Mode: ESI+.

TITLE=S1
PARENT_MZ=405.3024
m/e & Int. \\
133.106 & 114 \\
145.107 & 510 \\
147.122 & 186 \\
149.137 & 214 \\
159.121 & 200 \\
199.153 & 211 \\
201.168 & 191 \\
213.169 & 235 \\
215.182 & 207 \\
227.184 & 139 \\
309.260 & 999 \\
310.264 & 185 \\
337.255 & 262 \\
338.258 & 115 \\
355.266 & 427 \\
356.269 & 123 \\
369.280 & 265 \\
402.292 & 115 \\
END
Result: Composition C25H41O4+; not identified further. A better scan would help confirm this. It comes off at 6.7 min.

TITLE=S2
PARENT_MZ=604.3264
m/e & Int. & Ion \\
146.066 & 37 &  \\
192.071 & 62 &  \\
214.052 & 999 & C12H8NO3+ \\
215.055 & 122 &  \\
355.268 & 76 & C24H35O2+ \\
413.269 & 391 &  \\
414.273 & 101 &  \\
431.279 & 36 &  \\
604.327 & 856 & precursor \\
END
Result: Best ion formula, uncertain: C34H47NNaO7+. It comes off at 6.3 min.
Ranked candidates for C34H47NO7 [M+Na]+: CC(CCC(=O)O)C1CCC2C3C(O)CC4CC(OC(=O)CC5C(=O)Nc6ccccc65)CCC4(C)C3CC(O)C12C (in silico) 0.23 | something else 0.77

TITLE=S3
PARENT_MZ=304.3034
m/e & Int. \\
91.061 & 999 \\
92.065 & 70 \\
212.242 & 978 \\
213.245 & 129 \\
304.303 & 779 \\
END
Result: Best ion formula, uncertain: C21H38N+. A better scan would help confirm this. Some main peaks are unassigned, so the spectrum may be mixed. It comes off at 6.5 min.

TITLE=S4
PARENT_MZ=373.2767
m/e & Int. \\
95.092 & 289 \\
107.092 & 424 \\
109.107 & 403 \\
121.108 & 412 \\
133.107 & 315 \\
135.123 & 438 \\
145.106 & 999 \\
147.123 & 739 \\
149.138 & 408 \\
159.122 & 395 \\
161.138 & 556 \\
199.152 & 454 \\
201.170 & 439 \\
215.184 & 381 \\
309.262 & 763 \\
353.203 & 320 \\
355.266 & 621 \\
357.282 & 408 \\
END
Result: Composition C24H37O3+; not identified further. Some main peaks are unassigned, so the spectrum may be mixed. It comes off at 5.8 min.

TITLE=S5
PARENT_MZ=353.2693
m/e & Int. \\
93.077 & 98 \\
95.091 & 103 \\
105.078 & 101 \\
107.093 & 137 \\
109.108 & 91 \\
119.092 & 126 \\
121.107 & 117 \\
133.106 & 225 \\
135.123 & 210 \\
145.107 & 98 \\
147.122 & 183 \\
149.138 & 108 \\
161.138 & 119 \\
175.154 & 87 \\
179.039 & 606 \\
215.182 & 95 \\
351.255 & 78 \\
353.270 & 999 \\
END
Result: Best ion formula, uncertain: C21H37O4+. A better scan would help confirm this. Some main peaks are unassigned, so the spectrum may be mixed. It comes off at 6.4 min.

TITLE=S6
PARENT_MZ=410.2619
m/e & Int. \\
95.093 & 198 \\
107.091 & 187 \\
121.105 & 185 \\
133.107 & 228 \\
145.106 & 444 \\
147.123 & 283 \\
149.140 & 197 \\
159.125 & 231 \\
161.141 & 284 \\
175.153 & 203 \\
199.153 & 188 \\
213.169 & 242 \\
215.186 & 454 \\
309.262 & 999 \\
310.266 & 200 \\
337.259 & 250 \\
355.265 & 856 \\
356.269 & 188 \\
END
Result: By mass alone: 161.141 C6H17N4O+, 149.140 C5H17N4O+. Formula: undetermined. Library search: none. It comes off at 5.9 min.

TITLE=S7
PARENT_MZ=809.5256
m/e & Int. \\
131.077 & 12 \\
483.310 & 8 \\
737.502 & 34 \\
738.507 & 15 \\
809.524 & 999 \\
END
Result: Best ion formula, uncertain: C39H78NaO15+. Another ion of the same compound would help confirm this. It comes off at 6.6 min.

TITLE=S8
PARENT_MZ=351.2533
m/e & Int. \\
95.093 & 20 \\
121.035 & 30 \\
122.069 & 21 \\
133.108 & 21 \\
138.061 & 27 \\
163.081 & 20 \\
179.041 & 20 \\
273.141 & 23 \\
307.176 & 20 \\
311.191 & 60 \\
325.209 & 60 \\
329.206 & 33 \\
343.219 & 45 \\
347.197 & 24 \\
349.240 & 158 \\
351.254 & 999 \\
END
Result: Composition C19H36NaO4+; not identified further. Another ion of the same compound would help confirm this. It comes off at 6.5 min.

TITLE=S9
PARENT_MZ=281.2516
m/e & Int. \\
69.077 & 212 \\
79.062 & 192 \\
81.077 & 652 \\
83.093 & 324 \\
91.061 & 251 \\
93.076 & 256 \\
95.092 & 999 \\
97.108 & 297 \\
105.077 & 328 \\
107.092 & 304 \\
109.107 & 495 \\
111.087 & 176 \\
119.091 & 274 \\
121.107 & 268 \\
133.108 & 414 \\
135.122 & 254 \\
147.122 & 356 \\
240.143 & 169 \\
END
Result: Composition C18H33O2+; not identified further. Some main peaks are unassigned, so the spectrum may be mixed. It comes off at 6.8 min.

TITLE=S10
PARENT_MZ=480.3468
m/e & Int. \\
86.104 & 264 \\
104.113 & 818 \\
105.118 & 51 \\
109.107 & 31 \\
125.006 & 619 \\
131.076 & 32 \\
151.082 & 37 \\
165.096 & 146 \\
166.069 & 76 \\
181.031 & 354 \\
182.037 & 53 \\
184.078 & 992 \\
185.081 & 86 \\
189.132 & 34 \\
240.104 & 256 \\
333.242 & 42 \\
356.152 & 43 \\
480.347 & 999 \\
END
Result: Composition C24H51NO6P+; not identified further. Some main peaks are unassigned, so the spectrum may be mixed. It comes off at 6.8 min.

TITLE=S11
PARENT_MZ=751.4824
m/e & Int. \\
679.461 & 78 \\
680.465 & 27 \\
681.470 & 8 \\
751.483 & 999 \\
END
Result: Best ion formula, uncertain: C36H72NaO14+. Another ion of the same compound would help confirm this. It comes off at 6.3 min.

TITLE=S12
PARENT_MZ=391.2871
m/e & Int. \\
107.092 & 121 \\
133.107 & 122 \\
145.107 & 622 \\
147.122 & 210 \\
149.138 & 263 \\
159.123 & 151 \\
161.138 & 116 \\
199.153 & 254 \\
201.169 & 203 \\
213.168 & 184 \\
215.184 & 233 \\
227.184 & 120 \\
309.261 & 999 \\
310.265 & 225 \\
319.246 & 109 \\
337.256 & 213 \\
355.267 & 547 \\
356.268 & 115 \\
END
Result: Composition C24H39O4+; not identified further. A better scan would help confirm this. Some main peaks are unassigned, so the spectrum may be mixed. It comes off at 5.8 min.

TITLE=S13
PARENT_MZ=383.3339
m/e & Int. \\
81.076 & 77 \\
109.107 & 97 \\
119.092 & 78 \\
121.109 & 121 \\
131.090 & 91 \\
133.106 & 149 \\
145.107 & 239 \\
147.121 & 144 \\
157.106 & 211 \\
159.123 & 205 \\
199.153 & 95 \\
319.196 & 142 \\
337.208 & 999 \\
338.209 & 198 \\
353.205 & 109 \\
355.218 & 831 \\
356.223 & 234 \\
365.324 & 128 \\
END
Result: Best ion formula, uncertain: C27H43O+. A better scan would help confirm this. Some main peaks are unassigned, so the spectrum may be mixed. It comes off at 6.7 min.

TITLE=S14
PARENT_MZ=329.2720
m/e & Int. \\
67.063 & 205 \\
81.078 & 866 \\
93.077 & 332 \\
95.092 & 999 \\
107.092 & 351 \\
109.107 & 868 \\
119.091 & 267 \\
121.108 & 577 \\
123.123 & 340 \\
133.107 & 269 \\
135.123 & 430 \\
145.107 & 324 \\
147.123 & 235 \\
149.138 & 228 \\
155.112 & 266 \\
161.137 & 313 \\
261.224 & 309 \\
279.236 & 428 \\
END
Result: Composition C19H37O4+; not identified further. Some main peaks are unassigned, so the spectrum may be mixed. It comes off at 6.6 min.

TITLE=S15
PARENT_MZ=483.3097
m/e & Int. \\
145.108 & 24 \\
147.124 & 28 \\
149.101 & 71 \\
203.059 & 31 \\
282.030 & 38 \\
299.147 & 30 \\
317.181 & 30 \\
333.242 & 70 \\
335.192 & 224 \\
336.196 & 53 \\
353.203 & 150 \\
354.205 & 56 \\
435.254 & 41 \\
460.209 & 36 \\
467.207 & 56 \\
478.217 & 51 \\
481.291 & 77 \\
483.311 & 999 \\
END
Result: By mass alone: 147.124 C5H15N4O+, 145.108 C5H13N4O+. Formula: undetermined. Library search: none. It comes off at 6.0 min.

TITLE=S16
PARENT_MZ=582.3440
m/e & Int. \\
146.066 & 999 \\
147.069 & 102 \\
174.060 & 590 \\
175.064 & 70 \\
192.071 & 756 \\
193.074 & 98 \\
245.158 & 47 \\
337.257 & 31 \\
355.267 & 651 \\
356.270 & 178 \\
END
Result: Composition C34H48NO7+; not identified further. A better scan would help confirm this. It comes off at 6.3 min.

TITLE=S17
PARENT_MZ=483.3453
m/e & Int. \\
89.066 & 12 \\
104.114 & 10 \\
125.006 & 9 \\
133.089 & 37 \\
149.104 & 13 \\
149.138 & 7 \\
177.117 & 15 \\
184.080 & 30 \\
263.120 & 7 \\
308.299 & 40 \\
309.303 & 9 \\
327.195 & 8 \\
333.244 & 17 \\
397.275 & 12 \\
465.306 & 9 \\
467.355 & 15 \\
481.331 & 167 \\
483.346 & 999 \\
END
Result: Tentative formulas, best first: C26H47N2O6+ (73% of fragment height). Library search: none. It comes off at 6.7 min.

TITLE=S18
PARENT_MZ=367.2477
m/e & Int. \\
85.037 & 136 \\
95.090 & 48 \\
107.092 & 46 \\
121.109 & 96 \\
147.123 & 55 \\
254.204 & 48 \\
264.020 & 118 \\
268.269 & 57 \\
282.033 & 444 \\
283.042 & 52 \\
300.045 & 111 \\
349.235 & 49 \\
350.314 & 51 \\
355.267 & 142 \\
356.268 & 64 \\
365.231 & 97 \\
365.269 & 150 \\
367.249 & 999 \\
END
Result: Best ion formula, uncertain: C21H35O5+. A better scan would help confirm this. Some main peaks are unassigned, so the spectrum may be mixed. It comes off at 6.0 min.

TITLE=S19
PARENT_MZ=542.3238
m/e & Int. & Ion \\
86.102 & 36 &  \\
95.092 & 31 &  \\
104.114 & 329 &  \\
146.989 & 183 &  \\
149.101 & 33 &  \\
166.092 & 46 &  \\
184.079 & 500 & C12H10NO+ \\
337.276 & 167 &  \\
338.279 & 41 &  \\
395.482 & 45 &  \\
421.127 & 62 &  \\
483.250 & 999 & C23H41NaO7P+ \\
484.254 & 270 &  \\
485.260 & 56 &  \\
499.236 & 42 &  \\
517.252 & 39 &  \\
526.331 & 34 &  \\
542.326 & 174 &  \\
END
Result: Best ion formula, uncertain: C26H50NNaO7P+. Likely class: Glycerophospholipids. It comes off at 6.5 min.

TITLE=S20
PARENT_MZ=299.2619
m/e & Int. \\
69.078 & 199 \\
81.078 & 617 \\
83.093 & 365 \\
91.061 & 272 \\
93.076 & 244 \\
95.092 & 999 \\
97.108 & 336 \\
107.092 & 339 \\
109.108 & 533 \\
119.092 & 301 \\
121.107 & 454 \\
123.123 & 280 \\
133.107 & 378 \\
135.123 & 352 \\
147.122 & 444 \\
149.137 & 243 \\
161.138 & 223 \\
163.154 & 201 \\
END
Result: Composition C18H35O3+; not identified further. Another ion of the same compound would help confirm this. Some main peaks are unassigned, so the spectrum may be mixed. It comes off at 6.8 min.

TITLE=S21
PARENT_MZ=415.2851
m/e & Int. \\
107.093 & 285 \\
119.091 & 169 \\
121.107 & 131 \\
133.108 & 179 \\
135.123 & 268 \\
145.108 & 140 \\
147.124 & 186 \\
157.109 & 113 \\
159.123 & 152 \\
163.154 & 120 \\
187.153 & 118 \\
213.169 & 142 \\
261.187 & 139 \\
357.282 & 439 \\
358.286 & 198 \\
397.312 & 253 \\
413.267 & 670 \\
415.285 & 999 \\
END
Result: Best ion formula, uncertain: C24H40NaO4+. It comes off at 6.2 min.

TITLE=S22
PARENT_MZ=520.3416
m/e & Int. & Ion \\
86.103 & 50 &  \\
104.113 & 211 &  \\
125.006 & 55 &  \\
184.078 & 999 & C12H10NO+ \\
185.081 & 61 &  \\
337.277 & 30 &  \\
449.260 & 37 &  \\
502.330 & 40 & C26H49NO6P+ \\
520.342 & 200 & precursor \\
END
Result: C26H51NO7P+; most likely C26H50NO7P as [M+H]+. No structure assigned. Likely class: Glycerophospholipids. It comes off at 6.4 min.

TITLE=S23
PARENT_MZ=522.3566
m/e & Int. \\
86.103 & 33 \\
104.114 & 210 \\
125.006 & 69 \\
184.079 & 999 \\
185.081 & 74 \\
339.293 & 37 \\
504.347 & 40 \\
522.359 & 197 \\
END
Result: Composition C26H53NO7P+; not identified further. A better scan would help confirm this. Some main peaks are unassigned, so the spectrum may be mixed. It comes off at 6.8 min.

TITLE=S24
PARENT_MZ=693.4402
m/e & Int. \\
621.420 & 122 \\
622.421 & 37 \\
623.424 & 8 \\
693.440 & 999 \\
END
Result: C33H66NaO13+; most likely C33H66O13 as [M+Na]+. No structure assigned. Another ion of the same compound would help confirm this. It comes off at 6.0 min.

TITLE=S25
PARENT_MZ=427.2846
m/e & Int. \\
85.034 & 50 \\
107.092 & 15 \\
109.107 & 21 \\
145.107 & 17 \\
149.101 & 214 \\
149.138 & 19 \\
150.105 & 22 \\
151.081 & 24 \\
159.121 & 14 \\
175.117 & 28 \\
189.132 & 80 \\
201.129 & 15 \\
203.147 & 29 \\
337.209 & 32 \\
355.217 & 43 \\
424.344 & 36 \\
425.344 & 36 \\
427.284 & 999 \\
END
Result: Best ion formula, uncertain: C25H40NaO4+. Another ion of the same compound would help confirm this. It comes off at 6.7 min.

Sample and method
Source: Mus musculus
MS platform: impact
Preparation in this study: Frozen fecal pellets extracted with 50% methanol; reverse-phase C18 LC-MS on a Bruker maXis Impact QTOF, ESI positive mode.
Run details: method: LC-MS C18 positive ESI, maXis Impact; material: feces; time: day 28 post-infection; treatment: Trypanosoma cruzi infection (CL+Luc); extract: 50% methanol; infection phase: post; health: Chagas disease (infected); latitude and longitude as deposited: 32.84 N, 117.26 W
Accession: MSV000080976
